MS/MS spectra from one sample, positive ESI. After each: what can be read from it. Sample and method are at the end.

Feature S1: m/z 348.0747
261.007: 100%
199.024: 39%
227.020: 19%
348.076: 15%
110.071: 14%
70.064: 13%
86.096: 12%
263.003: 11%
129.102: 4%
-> Fragments with one fitting formula: 86.096 C5H12N+, 70.064 C4H8N+. Ranked ion formulas (unconfirmed): C13H18NO8S+ (94% of fragment height). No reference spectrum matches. RT 269 s.

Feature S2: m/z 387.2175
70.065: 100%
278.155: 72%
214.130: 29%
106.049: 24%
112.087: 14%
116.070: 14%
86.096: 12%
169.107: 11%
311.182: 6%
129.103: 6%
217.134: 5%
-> Fragments with one fitting formula: 116.070 C5H10NO2+, 106.049 C3H8NO3+, 86.096 C5H12N+, 70.065 C4H8N+. Commonly read as 70.065 (proline immonium), though other structures fit. No confident formula. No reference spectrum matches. RT 269 s.

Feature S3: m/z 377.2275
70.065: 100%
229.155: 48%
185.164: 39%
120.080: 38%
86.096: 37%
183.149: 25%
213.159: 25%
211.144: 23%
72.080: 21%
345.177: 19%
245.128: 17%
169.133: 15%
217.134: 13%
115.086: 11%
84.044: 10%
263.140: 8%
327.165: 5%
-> Fragments with one fitting formula: 115.086 C5H11N2O+, 86.096 C5H12N+, 72.080 C4H10N+, 70.065 C4H8N+. Commonly read as 86.096 (leucine or isoleucine immonium), 70.065 (proline immonium), though other structures fit. Ranked ion formulas (unconfirmed): C17H33N2O7+ (96% of fragment height). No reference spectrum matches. RT 268 s.

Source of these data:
Organism: Burkholderia cenocepacia
Acquired on: impact II
Sample metadata: time: 48 h; extract: solid-phase extraction; strain: C5424; medium: LB
Dataset: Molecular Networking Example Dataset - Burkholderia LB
Keywords: Burkholderia, ornibactin
